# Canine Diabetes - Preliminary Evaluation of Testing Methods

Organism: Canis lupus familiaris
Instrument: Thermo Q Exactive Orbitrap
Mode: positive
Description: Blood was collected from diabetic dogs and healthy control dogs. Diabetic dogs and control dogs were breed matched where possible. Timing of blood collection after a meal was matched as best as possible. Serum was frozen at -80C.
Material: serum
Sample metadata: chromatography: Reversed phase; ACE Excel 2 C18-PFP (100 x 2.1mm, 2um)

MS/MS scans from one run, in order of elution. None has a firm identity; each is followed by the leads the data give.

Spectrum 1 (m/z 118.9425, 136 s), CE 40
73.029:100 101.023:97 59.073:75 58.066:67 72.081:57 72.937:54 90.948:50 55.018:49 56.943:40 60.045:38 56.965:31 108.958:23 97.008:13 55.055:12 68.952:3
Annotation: Probably not a sample metabolite as such: iron adduct ion, FeCH3O3+. A better scan would help confirm this.

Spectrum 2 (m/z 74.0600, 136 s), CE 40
74.060:100[C3H8NO+ precursor] 57.034:28[C3H5O+ loss of NH3] 56.050:18[C3H6N+ loss of H2O] 56.965:17 58.029:2[C2H4NO+ loss of CH4] 66.259:2 58.704:2 53.856:1 69.169:1
Annotation: Likely formula C3H7NO ([M+H]+, ion C3H8NO+).
Ranked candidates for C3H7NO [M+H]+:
  Aminoacetone, CC(=O)CN (43%)
  Propanamide, CCC(N)=O (4%)
  3-Aminopropanal, NCCC=O (3%)
  other (50%)

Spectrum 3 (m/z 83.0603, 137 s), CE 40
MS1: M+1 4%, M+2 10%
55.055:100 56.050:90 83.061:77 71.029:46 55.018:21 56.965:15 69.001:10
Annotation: Likely formula C4H6N2 ([M+H]+, ion C4H7N2+).

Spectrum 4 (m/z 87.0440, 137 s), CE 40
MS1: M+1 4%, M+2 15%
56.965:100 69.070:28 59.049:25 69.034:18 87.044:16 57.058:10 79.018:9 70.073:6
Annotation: Best ion formula, uncertain: C4H7O2+. A better scan would help confirm this. Much of the strong signal is not assigned to this ion.

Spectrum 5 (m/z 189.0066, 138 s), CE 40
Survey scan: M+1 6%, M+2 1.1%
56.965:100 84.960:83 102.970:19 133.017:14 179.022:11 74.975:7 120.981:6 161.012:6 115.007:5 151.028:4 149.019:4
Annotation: Probably not a sample metabolite as such: calcium adduct ion, CaC5H9O5+.

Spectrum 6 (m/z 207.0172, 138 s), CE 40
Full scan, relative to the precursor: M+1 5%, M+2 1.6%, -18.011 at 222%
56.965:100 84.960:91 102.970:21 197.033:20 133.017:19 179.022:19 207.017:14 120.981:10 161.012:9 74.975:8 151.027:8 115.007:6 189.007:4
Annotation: Probably not a sample metabolite as such: calcium adduct ion, CaC5H11O6+.

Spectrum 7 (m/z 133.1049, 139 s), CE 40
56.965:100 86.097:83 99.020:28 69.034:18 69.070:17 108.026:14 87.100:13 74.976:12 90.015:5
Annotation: Ion formula C6H14NO2+; adduct and structure open. What was isolated is the M+1 isotope of that ion. The spectrum may be mixed.

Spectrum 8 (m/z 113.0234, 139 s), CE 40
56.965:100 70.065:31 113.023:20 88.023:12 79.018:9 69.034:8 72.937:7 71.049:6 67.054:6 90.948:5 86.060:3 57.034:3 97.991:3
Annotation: Unassigned. The spectrum may be mixed.

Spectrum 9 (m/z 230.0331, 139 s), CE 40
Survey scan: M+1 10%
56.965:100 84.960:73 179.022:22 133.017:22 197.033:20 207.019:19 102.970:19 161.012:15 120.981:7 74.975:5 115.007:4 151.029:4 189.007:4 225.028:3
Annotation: Probably not a sample metabolite as such: calcium adduct ion, CaC7H12NO5+.

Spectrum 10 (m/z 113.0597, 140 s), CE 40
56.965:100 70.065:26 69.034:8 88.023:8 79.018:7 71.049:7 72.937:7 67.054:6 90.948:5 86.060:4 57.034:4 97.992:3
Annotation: Unassigned. The spectrum may be mixed.

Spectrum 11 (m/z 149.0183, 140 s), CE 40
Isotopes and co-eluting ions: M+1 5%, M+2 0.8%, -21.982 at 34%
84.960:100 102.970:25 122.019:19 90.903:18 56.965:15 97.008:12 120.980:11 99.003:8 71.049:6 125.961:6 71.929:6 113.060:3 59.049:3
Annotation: Reads as inorganic or metal-containing ion.

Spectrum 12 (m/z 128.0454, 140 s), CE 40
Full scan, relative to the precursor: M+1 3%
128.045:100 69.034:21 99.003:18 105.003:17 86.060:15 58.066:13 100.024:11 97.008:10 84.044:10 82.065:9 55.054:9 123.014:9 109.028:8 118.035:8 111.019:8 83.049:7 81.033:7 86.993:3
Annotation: Ion formula C4H6N3O2+; adduct and structure open. A better scan would help confirm this.

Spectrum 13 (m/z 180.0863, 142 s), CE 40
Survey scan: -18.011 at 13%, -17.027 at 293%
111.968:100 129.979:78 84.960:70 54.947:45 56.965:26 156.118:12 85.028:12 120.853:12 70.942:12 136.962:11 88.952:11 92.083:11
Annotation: Reads as inorganic or metal-containing ion.

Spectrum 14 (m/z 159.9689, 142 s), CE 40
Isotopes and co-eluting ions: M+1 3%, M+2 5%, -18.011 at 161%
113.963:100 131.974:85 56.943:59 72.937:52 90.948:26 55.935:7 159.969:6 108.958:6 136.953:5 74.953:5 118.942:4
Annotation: Reads as inorganic or metal-containing ion.

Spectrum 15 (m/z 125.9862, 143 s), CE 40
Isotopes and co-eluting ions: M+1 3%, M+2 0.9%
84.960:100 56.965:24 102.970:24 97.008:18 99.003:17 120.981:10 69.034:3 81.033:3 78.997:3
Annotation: Reads as inorganic or metal-containing ion.

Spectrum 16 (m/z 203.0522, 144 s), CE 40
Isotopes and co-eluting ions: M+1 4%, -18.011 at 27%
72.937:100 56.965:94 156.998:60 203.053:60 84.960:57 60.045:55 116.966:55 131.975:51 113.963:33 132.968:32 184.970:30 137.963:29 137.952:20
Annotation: Reads as inorganic or metal-containing ion. A better scan would help confirm this.

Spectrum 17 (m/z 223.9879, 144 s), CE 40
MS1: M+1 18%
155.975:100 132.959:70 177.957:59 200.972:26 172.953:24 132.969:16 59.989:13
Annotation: Reads as inorganic or metal-containing ion.

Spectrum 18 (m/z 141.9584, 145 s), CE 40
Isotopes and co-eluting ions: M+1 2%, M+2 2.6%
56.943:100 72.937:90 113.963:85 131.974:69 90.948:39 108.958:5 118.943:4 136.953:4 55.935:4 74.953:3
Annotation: Reads as inorganic or metal-containing ion.

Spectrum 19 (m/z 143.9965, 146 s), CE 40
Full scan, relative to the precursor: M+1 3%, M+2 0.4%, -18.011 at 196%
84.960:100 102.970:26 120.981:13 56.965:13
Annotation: Reads as inorganic or metal-containing ion.

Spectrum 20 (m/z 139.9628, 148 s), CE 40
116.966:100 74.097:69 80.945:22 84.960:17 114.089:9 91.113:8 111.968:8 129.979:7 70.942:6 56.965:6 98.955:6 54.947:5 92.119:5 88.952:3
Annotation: Reads as inorganic or metal-containing ion. The spectrum may be mixed.

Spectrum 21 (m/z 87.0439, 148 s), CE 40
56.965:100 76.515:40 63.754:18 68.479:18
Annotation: Best ion formula, uncertain: C4H7O2+. A better scan would help confirm this. The spectrum may be mixed.

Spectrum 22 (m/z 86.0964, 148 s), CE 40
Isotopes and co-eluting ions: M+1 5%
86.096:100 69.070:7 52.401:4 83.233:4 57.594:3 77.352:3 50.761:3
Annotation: Ion formula C5H12N+; adduct and structure open. May be an in-source fragment.

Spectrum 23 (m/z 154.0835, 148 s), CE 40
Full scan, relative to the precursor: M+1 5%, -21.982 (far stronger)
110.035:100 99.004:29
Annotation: Ion formula C6H13NNaO2+; adduct and structure open. This ion alone may not settle the call.

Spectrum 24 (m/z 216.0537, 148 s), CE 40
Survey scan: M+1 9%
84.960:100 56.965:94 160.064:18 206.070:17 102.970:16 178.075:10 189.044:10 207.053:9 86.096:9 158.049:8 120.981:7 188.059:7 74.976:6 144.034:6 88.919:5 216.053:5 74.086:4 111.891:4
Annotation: Probably not a sample metabolite as such: calcium adduct ion, CaC7H14NO4+.

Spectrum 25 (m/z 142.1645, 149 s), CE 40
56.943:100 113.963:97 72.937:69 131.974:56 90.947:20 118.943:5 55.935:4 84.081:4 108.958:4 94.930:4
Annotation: Reads as inorganic or metal-containing ion. The spectrum may be mixed.
